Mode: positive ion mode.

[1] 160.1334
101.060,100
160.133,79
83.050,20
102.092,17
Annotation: Ion C8H18NO2+, likely [M]+ of C8H18NO2; structure open. Elutes at 0.3 min.
Assigned peaks: 83.050 C5H7O+ loss of C3H11NO; 101.060 C5H9O2+ loss of C3H9N; 102.092 C5H12NO+ loss of C3H6O; 160.133 C8H18NO2+ precursor
Ranked candidates for C8H18NO2 [M]+: (2-hydroxy-4-oxopentyl)-trimethylazanium, CC(=O)CC(O)C[N+](C)(C)C, p=0.46; not listed, p=0.54

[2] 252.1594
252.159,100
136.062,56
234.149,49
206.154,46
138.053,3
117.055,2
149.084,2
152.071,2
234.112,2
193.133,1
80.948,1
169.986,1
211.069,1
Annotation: Ion C14H22NO3+, likely [M+H]+ of C14H21NO3; structure open. Elutes at 0.3 min.
Assigned peaks: 206.154 C13H20NO+ loss of CH2O2; 234.149 C14H20NO2+ loss of H2O; 252.159 C14H22NO3+ precursor

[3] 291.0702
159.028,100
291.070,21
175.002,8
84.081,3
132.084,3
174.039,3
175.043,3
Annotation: [M+Na]+ of C10H12N4O5, probably Inosine, O=c1nc[nH]c2c1ncn2C1OC(CO)C(O)C1O. Class: Purine nucleosides. Elutes at 0.3 min.
Assigned peaks: 159.028 C5H4N4NaO+; 291.070 C10H12N4NaO5+ precursor
Ranked candidates for C10H12N4O5 [M+Na]+: Inosine, O=c1nc[nH]c2c1ncn2C1OC(CO)C(O)C1O, p=0.81; not listed, p=0.19

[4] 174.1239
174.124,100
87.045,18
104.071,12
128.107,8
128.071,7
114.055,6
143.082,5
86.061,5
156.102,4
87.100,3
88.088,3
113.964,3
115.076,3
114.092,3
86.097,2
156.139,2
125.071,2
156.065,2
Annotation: Tentative composition C7H16N3O2+. Elutes at 0.3 min.
Assigned peaks: 86.061 C4H8NO+ loss of C3H8N2O; 86.097 C5H12N+ loss of C2H4N2O2; 87.045 C4H7O2+ loss of C3H9N3; 88.088 C3H10N3+ loss of C4H6O2; 104.071 C4H10NO2+ loss of C3H6N2; 114.055 C5H8NO2+ loss of C2H8N2; 114.092 C6H12NO+ loss of CH4N2O; 115.076 C6H11O2+ loss of CH5N3; 125.071 C6H9N2O+ loss of CH7NO; 128.071 C6H10NO2+ loss of CH6N2; 143.082 C6H11N2O2+ loss of CH5N; 174.124 C7H16N3O2+ precursor
Ranked candidates for C7H15N3O2 [M+H]+: CN=C(NC)NCCCC(=O)O (in silico), p=0.17; not listed, p=0.83

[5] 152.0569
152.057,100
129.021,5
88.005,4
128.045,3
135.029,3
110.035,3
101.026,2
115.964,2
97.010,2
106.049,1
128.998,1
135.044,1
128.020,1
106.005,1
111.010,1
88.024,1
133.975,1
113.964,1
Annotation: Tentative composition C5H6N5O+. Elutes at 0.4 min.

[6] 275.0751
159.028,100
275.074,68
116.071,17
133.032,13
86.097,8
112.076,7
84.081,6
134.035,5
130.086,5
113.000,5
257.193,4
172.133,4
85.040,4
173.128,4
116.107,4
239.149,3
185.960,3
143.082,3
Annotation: Fragments with one fitting formula: 116.071 C5H10NO2+, 112.076 C6H10NO+, 84.081 C5H10N+. Elutes at 0.4 min.

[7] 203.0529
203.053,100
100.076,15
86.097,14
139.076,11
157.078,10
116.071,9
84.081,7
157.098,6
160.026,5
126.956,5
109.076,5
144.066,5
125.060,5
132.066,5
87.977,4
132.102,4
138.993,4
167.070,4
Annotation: No annotation. Elutes at 0.4 min.

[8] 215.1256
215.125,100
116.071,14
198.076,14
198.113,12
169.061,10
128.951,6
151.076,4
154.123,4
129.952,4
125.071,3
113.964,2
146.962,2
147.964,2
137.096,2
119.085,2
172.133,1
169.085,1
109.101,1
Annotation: Not annotated. Elutes at 0.4 min.

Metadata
Species: Mus musculus
Instrument: Q Exactive
Material: feces
Health: healthy
Time: day 47
Extract: methanol-water (4:1)
Treatment: iron-supplemented diet (0.6% Fe)
Method: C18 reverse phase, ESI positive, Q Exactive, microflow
Data set: 09182020 Mouse diet study microflow
Tags: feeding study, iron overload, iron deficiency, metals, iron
